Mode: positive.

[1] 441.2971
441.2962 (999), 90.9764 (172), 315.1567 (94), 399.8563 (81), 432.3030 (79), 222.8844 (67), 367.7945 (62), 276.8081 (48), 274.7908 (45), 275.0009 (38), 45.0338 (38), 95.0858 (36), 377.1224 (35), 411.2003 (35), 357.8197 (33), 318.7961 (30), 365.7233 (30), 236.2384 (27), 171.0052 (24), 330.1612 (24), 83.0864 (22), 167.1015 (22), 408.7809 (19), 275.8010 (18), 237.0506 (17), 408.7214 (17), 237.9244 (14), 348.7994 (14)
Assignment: Best ion formula, uncertain: C26H42NaO4+. This spectrum alone may not be enough to confirm it. RT = 16.5 min

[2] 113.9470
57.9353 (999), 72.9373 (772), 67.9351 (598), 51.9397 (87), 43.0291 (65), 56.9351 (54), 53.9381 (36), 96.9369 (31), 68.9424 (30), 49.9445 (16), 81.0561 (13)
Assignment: Likely inorganic or metal-containing ion. (p = 0.80). RT = 16.7 min

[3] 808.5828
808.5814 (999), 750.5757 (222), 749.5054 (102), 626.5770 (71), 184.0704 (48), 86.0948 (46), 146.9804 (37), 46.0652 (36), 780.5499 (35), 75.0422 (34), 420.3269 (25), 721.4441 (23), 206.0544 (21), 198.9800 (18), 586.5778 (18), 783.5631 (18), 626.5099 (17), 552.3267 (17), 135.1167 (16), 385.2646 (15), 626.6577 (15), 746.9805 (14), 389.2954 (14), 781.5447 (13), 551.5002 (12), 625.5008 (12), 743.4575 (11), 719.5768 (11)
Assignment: Losses from the precursor: C2H4 to 780.5499, C3H9N to 749.5054. Fragments with one fitting formula: 135.1167 C10H15+, 86.0948 C5H12N+, 46.0652 C2H8N+. RT = 16.4 min

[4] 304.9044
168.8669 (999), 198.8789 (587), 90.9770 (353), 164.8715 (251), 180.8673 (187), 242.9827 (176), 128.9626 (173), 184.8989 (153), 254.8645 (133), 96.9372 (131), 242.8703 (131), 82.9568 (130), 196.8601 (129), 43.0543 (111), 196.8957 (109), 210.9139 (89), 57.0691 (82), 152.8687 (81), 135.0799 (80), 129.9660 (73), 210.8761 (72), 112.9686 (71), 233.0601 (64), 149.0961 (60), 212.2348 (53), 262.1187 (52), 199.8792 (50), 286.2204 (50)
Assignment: Fragments with one fitting formula: 57.0691 C4H9+, 43.0543 C3H7+. RT = 16.9 min

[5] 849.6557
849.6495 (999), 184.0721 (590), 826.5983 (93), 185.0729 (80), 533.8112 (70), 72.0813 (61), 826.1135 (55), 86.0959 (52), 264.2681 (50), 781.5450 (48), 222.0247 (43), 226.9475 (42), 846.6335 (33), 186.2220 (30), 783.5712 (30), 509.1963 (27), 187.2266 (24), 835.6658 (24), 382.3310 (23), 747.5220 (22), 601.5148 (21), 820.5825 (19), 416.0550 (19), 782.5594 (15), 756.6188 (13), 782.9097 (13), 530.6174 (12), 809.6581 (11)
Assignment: Tentatively the lipid PC O-42:6 (C50H90NO7P, [M+H]+). What was isolated is the M+1 isotope of that ion. (p = 0.64). RT = 16.2 min

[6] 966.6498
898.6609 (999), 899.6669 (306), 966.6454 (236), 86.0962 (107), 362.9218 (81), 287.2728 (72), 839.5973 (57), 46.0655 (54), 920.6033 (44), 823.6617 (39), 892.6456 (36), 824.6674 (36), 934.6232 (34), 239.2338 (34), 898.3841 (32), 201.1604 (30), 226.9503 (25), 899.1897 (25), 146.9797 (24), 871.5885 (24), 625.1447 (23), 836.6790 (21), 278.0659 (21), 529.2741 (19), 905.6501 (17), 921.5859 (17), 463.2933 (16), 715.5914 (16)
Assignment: Fragments with one fitting formula: 86.0962 C5H12N+, 46.0655 C2H8N+. RT = 16.9 min

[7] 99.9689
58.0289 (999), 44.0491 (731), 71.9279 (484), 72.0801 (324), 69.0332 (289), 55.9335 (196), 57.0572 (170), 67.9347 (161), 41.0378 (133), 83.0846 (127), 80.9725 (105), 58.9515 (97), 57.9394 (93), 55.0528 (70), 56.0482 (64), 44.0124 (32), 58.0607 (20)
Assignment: Unknown. RT = 16.8 min

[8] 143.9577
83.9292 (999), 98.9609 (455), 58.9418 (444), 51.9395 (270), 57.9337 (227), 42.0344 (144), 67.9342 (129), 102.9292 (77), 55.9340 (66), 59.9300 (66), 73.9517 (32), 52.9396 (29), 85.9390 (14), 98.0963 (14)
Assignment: Likely inorganic or metal-containing ion. (p = 0.80). RT = 16.2 min

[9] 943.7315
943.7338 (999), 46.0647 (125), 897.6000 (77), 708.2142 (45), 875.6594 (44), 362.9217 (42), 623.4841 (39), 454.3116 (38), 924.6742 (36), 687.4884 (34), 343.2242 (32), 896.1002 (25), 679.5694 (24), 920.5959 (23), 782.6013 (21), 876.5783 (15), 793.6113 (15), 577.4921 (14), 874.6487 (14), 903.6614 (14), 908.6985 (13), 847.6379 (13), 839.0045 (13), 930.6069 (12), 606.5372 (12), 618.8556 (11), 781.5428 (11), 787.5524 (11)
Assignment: Losses from the precursor: C5H8 to 875.6594. Fragments with one fitting formula: 46.0647 C2H8N+. RT = 16.6 min

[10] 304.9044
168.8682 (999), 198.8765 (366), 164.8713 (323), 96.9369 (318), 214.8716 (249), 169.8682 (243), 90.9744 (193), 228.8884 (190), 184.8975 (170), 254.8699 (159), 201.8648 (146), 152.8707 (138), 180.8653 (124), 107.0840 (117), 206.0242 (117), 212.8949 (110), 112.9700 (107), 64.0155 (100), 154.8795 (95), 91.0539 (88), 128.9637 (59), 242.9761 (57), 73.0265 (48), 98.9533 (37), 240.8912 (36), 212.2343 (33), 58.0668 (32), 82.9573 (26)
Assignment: Likely inorganic or metal-containing ion. (p = 0.80). RT = 16.2 min

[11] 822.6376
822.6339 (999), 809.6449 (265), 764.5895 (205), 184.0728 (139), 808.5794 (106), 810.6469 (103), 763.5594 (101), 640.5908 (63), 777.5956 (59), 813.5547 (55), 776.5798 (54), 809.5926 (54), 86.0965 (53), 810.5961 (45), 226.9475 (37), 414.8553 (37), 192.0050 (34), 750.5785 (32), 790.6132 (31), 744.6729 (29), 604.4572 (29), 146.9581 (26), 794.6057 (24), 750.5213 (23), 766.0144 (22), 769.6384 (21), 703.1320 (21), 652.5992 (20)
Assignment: Best ion formula, uncertain: C46H90NNaO7P+. Another ion of the same compound would help confirm this. RT = 16.6 min

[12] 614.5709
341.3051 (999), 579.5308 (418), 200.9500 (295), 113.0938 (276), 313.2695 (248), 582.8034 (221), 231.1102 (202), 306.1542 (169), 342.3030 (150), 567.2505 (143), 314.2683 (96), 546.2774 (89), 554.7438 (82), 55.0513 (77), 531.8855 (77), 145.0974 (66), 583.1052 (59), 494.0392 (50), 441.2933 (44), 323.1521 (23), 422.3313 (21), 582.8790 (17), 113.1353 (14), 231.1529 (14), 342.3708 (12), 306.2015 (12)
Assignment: Ion formula C37H76NO5+; adduct and structure open. RT = 16.8 min

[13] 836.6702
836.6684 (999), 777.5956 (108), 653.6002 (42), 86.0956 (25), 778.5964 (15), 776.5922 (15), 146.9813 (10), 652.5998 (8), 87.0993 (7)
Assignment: Tentatively the lipid SM 42:2;O2 (C47H93N2O6P, [M+Na]+). What was isolated is the M+1 isotope of that ion. (p = 0.67). RT = 16.6 min

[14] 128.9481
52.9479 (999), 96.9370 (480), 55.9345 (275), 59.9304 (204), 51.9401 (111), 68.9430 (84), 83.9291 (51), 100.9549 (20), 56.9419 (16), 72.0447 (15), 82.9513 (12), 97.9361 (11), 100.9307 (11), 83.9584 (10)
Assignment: Likely inorganic or metal-containing ion. (p = 0.80). RT = 16.7 min

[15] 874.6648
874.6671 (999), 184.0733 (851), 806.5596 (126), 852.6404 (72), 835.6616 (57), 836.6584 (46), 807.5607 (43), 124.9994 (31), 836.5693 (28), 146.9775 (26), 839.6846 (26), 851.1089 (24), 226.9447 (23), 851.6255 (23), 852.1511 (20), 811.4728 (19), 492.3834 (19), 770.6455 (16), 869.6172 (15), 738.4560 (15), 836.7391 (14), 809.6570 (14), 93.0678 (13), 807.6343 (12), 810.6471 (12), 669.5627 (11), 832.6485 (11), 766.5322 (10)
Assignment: Probably PC O-44:7, C52H92NO7P, as [M+H]+. (p = 0.74). RT = 16.2 min

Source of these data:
Source: Homo sapiens
Acquired on: 6545 Q-TOF LC/MS
Study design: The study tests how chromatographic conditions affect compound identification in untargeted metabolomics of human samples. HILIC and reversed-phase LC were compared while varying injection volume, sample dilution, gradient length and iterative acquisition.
This injection: dose: 5 uL injection; method: reversed-phase LC
Project: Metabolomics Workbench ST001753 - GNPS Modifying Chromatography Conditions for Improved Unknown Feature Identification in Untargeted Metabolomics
